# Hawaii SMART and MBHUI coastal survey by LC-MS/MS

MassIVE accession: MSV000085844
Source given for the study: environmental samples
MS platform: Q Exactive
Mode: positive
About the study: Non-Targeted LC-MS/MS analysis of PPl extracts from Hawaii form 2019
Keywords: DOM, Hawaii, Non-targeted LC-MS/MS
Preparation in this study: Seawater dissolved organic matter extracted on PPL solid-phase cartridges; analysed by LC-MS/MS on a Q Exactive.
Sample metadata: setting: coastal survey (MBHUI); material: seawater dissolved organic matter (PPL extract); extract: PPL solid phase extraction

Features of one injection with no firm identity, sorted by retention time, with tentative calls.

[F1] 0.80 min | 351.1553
(83.0497; 4)[C5H7O+] (84.0814; 4)[C5H10N+] (98.0603; 3)[C5H8NO+] (110.0603; 5)[C6H8NO+] (126.0551; 4)[C6H8NO2+] (129.1023; 3)[C6H13N2O+] (273.1248; 4)[C15H17N2O3+] (287.1010; 4) (289.1183; 4)[C15H17N2O4+] (291.1346; 4)[C15H19N2O4+] (301.1165; 6) (305.1106; 7) (307.1276; 4) (315.0976; 4) (319.1286; 30)[C16H19N2O5+] (333.1077; 16) (333.1460; 13)[C17H21N2O5+] (351.1570; 100)[precursor]
Best ion formula, uncertain: C17H23N2O6+.

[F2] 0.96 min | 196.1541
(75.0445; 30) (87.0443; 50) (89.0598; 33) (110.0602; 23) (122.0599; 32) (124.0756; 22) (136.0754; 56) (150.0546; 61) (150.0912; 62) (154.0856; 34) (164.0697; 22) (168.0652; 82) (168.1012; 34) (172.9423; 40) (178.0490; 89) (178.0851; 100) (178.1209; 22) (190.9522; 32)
Best ion formula, uncertain: C8H22NO4+. The call may need more than this one scan.

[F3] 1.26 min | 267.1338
(119.0858; 3)[C9H11+] (120.0809; 21)[C8H10N+] (147.0435; 3)[C9H7O2+] (147.0804; 4)[C10H11O+] (166.0863; 3)[C9H12NO2+] (175.0396; 3)[C10H7O3+] (175.0751; 3)[C11H11O2+] (177.0543; 3)[C10H9O3+] (221.0425; 3) (221.0934; 4)[C11H13N2O3+] (221.1308; 6) (223.1082; 3)[C11H15N2O3+] (231.1128; 4)[C13H15N2O2+] (249.0023; 4) (249.0881; 11) (249.1239; 28)[C13H17N2O3+] (250.1081; 3)[C13H16NO4+] (267.1347; 100)[precursor]
C13H19N2O4+; most likely C13H18N2O4 as [M+H]+. No structure assigned.

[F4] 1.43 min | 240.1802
(89.0603; 64)[C4H9O2+] (103.0394; 40)[C4H7O3+] (133.0860; 42) (151.0961; 8)[C6H15O4+] (154.0858; 7) (166.0861; 7) (176.0705; 10) (180.0648; 9) (180.1017; 7) (194.0440; 9) (194.0803; 20) (194.1167; 10) (195.1231; 100)[C8H19O5+] (204.0650; 8) (222.0400; 15) (222.0753; 31) (222.1128; 11) (222.1487; 9)
[M+NH4]+ of C10H22O5; best candidate, uncertain: 3,6,9,12-Tetraoxatetradecan-1-ol, CCOCCOCCOCCOCCO. Class: Organooxygen compounds. This scan alone may not settle the call.
Ranked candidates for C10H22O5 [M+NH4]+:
- 3,6,9,12-Tetraoxatetradecan-1-ol, CCOCCOCCOCCOCCO: 0.68
- other: 0.32

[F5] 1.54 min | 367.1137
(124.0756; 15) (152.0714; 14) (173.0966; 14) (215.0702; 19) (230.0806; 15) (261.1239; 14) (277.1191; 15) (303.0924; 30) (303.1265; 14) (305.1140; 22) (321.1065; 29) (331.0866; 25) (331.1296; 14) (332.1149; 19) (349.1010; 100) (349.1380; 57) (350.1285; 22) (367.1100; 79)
Best ion formula, uncertain: C16H19N2O8+.

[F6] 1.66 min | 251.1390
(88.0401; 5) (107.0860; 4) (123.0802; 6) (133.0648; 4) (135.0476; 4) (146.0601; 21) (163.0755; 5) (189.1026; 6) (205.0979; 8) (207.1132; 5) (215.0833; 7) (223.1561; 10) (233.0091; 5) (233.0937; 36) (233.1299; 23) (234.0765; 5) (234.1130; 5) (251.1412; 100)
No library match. Formula: undetermined. Neutral losses: NH3 to 234.1130, H2O to 233.1299, C2H6O to 205.0979. Fragments with one fitting formula: 123.0802 C8H11O+, 107.0860 C8H11+.

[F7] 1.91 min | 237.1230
(105.0703; 4)[C8H9+] (119.0859; 4)[C9H11+] (120.0811; 55)[C8H10N+] (124.0397; 5)[C6H6NO2+] (145.0651; 4)[C10H9O+] (149.0598; 5)[C9H9O2+] (163.0751; 4)[C10H11O2+] (166.0864; 8)[C9H12NO2+] (177.0544; 4)[C10H9O3+] (177.1034; 6)[C10H13N2O+] (191.0697; 4) (191.0824; 5)[C10H11N2O2+] (191.1193; 7) (192.1021; 5)[C11H14NO2+] (219.0768; 11) (219.1147; 22) (220.0974; 4)[C12H14NO3+] (237.1241; 100)[precursor]
[M+H]+ of C12H16N2O3; a weak lead is Ala-phe, CC(N)C(=O)NC(Cc1ccccc1)C(=O)O or something close to it.

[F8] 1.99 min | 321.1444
(85.0290; 4)[C4H5O2+] (99.0447; 4)[C5H7O2+] (143.0857; 3)[C11H11+] (159.0805; 3)[C11H11O+] (257.0911; 4) (259.1081; 4)[C14H15N2O3+] (261.0862; 4) (261.1219; 3) (275.1018; 9) (275.1389; 6)[C15H19N2O3+] (277.1178; 4) (285.0853; 4) (285.1229; 5) (289.1185; 10)[C15H17N2O4+] (303.0140; 5) (303.0979; 14) (303.1346; 26)[C16H19N2O4+] (321.1458; 100)[precursor]
C16H21N2O5+; most likely C16H20N2O5 as [M+H]+. No structure assigned. This scan alone may not settle the call.

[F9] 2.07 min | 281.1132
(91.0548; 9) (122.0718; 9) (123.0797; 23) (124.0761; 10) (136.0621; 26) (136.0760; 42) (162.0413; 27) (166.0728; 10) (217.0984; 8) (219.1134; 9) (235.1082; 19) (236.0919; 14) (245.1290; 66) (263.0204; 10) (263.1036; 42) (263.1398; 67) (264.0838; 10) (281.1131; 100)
Best ion formula, uncertain: C13H17N2O5+. The call may need more than this one scan.

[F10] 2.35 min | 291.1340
(83.0497; 3)[C5H7O+] (138.0551; 4)[C7H8NO2+] (157.1014; 3)[C12H13+] (175.0749; 3)[C11H11O2+] (211.1326; 6) (229.1338; 5)[C14H17N2O+] (231.1126; 5)[C13H15N2O2+] (245.0452; 3) (245.0912; 5) (245.1305; 7) (247.1438; 4)[C14H19N2O2+] (255.1110; 3) (259.1091; 5)[C14H15N2O3+] (273.0861; 9) (273.1233; 23)[C15H17N2O3+] (273.1570; 3) (274.1070; 4)[C15H16NO4+] (291.1346; 100)[precursor]
C15H19N2O4+; most likely C15H18N2O4 as [M+H]+. No structure assigned.

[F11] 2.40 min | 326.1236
(124.0760; 19)[C7H10NO+] (152.0708; 17)[C8H10NO2+] (180.0882; 34) (220.0975; 23)[C12H14NO3+] (234.1134; 21)[C13H16NO3+] (262.0757; 16) (262.1080; 45)[C14H16NO4+] (264.1236; 17)[C14H18NO4+] (266.1022; 18)[C13H16NO5+] (280.1167; 38) (290.0995; 42) (308.0774; 32) (308.1141; 77)[C15H18NO6+] (308.1535; 20) (308.1883; 16) (309.1046; 28) (309.1425; 26) (326.1266; 100)[precursor]
C15H20NO7+; most likely C15H19NO7 as [M+H]+. No structure assigned.

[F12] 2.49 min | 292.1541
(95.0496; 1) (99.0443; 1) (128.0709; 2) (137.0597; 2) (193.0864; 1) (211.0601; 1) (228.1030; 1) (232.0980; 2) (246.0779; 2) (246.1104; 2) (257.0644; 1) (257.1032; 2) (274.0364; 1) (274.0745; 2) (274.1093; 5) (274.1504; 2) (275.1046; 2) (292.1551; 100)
C16H22NO4+; most likely C16H21NO4 as [M+H]+. No structure assigned.

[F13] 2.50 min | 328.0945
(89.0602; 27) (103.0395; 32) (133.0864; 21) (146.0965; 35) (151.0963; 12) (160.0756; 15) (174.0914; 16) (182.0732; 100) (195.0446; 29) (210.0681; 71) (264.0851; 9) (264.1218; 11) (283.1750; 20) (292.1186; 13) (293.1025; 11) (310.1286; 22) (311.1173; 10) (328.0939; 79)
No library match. Ranked ion formulas (unconfirmed): C14H19NO6P+ (68% of fragment height); C15H19ClNO5+ (70% of fragment height). If C14H19NO6P+: peaks explained: 195.0446 C13H7O2+, 174.0914 C11H12NO+, 160.0756 C10H10NO+, 146.0965 C10H12N+, 103.0395 C4H7O3+, 89.0602 C4H9O2+.

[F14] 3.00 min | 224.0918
(121.0651; 3)[C8H9O+] (136.0757; 2)[C8H10NO+] (150.0549; 1)[C8H8NO2+] (150.0910; 2)[C9H12NO+] (160.0759; 1)[C10H10NO+] (162.0913; 2)[C10H12NO+] (164.0705; 5)[C9H10NO2+] (178.0504; 1)[C9H8NO3+] (178.0859; 6)[C10H12NO2+] (178.1221; 2) (180.1018; 1)[C10H14NO2+] (188.0707; 1)[C11H10NO2+] (192.0651; 1)[C10H10NO3+] (196.0968; 1)[C10H14NO3+] (206.0454; 2) (206.0808; 13)[C11H12NO3+] (206.1171; 8) (224.0918; 100)[precursor]
C11H14NO4+; most likely C11H13NO4 as [M+H]+. No structure assigned.

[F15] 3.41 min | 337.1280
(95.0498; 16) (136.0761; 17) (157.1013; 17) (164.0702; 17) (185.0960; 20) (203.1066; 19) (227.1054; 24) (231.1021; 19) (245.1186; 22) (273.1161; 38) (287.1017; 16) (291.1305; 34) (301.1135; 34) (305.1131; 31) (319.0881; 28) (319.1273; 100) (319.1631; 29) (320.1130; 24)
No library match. Formula: undetermined. Fragments with one fitting formula: 157.1013 C12H13+, 136.0761 C8H10NO+, 95.0498 C6H7O+. Often a marker: 136.0761 (tyrosine immonium); isomers are possible.

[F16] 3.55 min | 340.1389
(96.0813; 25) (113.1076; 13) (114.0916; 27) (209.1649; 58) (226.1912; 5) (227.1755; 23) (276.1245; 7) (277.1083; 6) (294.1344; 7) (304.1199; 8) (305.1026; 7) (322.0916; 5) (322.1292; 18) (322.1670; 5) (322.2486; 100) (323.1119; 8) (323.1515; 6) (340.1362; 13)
Ion formula C16H22NO7+; adduct and structure open. Another ion of the same compound would help confirm this.

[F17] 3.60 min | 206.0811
(132.0801; 7)[C9H10N+] (136.0756; 11)[C8H10NO+] (146.0598; 12)[C9H8NO+] (150.0909; 9)[C9H12NO+] (160.0753; 27)[C10H10NO+] (162.0908; 7)[C10H12NO+] (163.0865; 27) (164.0704; 31)[C9H10NO2+] (174.0913; 11) (177.0780; 10)[C10H11NO2+•] (178.0490; 13) (178.0859; 30)[C10H12NO2+] (178.1223; 18) (188.0338; 7) (188.0698; 38) (188.1069; 15) (189.0744; 12) (206.0806; 100)[precursor]
Ion formula C11H12NO3+; adduct and structure open.

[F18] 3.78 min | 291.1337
(124.0758; 9)[C7H10NO+] (132.0839; 5) (133.1012; 4) (145.1011; 4) (185.0962; 5)[C13H13O+] (205.0976; 5)[C11H13N2O2+] (215.1187; 11)[C13H15N2O+] (227.1055; 4) (228.1024; 5)[C14H14NO2+] (245.1282; 23)[C14H17N2O2+] (246.1118; 9) (259.1092; 6)[C14H15N2O3+] (259.1451; 9) (273.0410; 5) (273.0858; 5) (273.1229; 26) (274.1078; 9)[C15H16NO4+] (291.1339; 100)[precursor]
Ion formula C15H19N2O4+; adduct and structure open.

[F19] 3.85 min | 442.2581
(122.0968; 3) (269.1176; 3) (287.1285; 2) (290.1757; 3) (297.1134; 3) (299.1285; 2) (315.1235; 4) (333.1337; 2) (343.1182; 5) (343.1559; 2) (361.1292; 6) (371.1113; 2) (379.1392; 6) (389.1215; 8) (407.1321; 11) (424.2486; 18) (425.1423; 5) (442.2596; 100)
Best ion formula, uncertain: C26H36NO5+.

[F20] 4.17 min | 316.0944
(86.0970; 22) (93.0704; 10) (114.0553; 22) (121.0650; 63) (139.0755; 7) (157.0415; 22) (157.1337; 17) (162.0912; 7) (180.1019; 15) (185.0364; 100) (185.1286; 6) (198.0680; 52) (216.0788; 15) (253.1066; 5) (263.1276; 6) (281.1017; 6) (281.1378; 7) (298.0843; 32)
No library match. Ranked ion formulas (unconfirmed): C13H19NO6P+ (80% of fragment height). If right, neutral C13H18NO6P, [M+H]+. If C13H19NO6P+: fragment formulas: 298.0843 C13H17NO5P+, 216.0788 C9H15NO3P+, 185.0364 C8H10O3P+, 180.1019 C10H14NO2+, 162.0912 C10H12NO+, 139.0755 C8H11O2+, 121.0650 C8H9O+, 114.0553 C5H8NO2+, 93.0704 C7H9+, 86.0970 C5H12N+. Neutral losses: H2O to 298.0843.

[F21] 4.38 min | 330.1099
(114.0553; 12)[C5H8NO2+] (121.0650; 25)[C8H9O+] (135.0805; 28)[C9H11O+] (145.0648; 29)[C10H9O+] (163.0756; 12)[C10H11O2+] (181.0414; 19)[C10H10ClO+] (185.0364; 35)[C9H10ClO2+] (198.0680; 45)[C10H13ClNO+] (199.0521; 100)[C10H12ClO2+] (212.0838; 19)[C11H15ClNO+] (216.0785; 13)[C10H15ClNO2+] (230.0943; 12)[C11H17ClNO2+] (267.1227; 13)[C14H19O5+] (277.1077; 12) (284.2008; 13) (295.1180; 23) (312.0993; 61) (313.1280; 11)
Best ion formula, uncertain: C15H21ClNO5+.

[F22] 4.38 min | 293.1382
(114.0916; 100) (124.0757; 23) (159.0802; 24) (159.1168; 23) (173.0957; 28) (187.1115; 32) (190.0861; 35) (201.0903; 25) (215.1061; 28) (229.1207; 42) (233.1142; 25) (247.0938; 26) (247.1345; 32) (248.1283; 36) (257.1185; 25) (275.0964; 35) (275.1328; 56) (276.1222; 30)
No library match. Formula: undetermined. Neutral losses: 2 H2O to 257.1185, CH2O2 to 247.1345. Fragments with one fitting formula: 159.1168 C12H15+, 124.0757 C7H10NO+, 114.0916 C6H12NO+.

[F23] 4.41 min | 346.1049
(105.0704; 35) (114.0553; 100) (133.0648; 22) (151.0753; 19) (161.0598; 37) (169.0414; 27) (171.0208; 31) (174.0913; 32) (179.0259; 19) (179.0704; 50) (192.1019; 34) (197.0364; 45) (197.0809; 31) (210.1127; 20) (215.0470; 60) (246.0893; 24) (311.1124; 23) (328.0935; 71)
Likely calcium adduct ion: CaC12H22N2O7+.

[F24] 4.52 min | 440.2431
(105.0702; 6)[C8H9+] (122.0967; 8)[C8H12N+] (131.0855; 7)[C10H11+] (161.0597; 10)[C10H9O2+] (179.0704; 7)[C10H11O3+] (288.1598; 6)[C17H22NO3+] (295.1329; 7)[C19H19O3+] (313.1432; 7)[C19H21O4+] (341.1385; 11)[C20H21O5+] (359.1496; 11) (377.1170; 6) (377.1645; 6) (387.1438; 12) (405.1154; 7) (405.1582; 16) (422.2324; 45)[C26H32NO4+] (423.1726; 9) (440.2459; 100)[precursor]
Best ion formula, uncertain: C26H34NO5+.

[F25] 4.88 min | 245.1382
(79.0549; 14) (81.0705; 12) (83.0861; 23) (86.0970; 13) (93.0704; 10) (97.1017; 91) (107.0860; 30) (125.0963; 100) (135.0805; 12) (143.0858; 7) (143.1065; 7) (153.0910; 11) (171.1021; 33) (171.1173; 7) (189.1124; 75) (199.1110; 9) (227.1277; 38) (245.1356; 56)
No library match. Formula: undetermined. Neutral losses: H2O to 227.1277, C6H10O5 to 83.0861. Fragments with one fitting formula: 171.1173 C13H15+, 171.1021 C9H15O3+, 143.1065 C8H15O2+, 125.0963 C8H13O+, 107.0860 C8H11+, 97.1017 C7H13+, 93.0704 C7H9+, 86.0970 C5H12N+, 83.0861 C6H11+, 81.0705 C6H9+, 79.0549 C6H7+.
